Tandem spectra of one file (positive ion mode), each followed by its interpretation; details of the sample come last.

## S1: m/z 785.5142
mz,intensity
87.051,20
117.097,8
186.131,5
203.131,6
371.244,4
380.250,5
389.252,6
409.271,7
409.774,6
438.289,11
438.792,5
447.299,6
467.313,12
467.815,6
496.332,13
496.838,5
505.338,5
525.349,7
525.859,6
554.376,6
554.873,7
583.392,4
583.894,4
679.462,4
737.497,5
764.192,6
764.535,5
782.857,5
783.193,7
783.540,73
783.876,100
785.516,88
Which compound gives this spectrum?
Best ion formula, uncertain: C41H74N2O10P+. This scan alone may not settle the call. Observed at 9.7 min.

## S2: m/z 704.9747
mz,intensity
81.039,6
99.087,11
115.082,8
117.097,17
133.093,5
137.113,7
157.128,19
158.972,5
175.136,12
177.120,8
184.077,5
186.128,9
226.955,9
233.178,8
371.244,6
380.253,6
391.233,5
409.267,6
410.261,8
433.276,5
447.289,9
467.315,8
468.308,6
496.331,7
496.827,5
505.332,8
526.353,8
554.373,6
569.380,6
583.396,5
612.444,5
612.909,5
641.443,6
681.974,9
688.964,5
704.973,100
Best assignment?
Ranked ion formulas (unconfirmed): C18H21BrF2KN4O16+ 1.00. Top candidate: [M+K]+ of C18H21BrF2N4O16. Under C18H21BrF2KN4O16+: fragments: 186.128 C13H16N+, 177.120 C8H15F2N2+. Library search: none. Observed at 9.8 min.

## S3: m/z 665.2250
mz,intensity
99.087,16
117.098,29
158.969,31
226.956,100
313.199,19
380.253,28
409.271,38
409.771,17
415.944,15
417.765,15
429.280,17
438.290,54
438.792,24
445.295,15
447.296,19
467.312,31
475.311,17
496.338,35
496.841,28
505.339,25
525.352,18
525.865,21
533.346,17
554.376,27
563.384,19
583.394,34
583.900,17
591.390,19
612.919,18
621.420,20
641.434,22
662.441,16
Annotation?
No confident formula. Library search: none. Observed at 11.2 min.

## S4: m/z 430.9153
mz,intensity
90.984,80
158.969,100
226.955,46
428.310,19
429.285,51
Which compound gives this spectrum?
Reads as inorganic or metal-containing ion. This scan alone may not settle the call. Confidence 0.77. Observed at 11.3 min.

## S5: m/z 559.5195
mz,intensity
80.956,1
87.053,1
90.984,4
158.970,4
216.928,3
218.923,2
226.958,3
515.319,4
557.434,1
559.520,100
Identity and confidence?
Reads as inorganic or metal-containing ion. Confidence 0.80. Observed at 11.4 min.

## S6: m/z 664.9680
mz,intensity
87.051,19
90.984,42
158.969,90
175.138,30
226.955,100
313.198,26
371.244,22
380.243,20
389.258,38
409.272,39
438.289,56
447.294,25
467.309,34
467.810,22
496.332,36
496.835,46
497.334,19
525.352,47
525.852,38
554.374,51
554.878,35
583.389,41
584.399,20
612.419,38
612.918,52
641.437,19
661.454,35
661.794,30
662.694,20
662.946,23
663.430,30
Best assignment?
Reads as inorganic or metal-containing ion. This scan alone may not settle the call. Confidence 0.75. Observed at 11.7 min.

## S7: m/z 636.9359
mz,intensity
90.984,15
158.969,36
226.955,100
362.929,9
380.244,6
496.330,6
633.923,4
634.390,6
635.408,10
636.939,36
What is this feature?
Reads as inorganic or metal-containing ion. Confidence 0.80. Observed at 11.9 min.

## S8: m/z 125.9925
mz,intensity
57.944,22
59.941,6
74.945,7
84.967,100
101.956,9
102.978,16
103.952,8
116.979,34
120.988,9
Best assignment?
Reads as inorganic or metal-containing ion. Confidence 0.80. Observed at 12.4 min.

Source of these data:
Instrument: impact
Study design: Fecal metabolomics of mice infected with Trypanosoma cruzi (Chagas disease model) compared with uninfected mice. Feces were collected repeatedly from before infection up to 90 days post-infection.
Sample metadata: method: LC-MS C18 positive ESI, maXis Impact; run type: blank
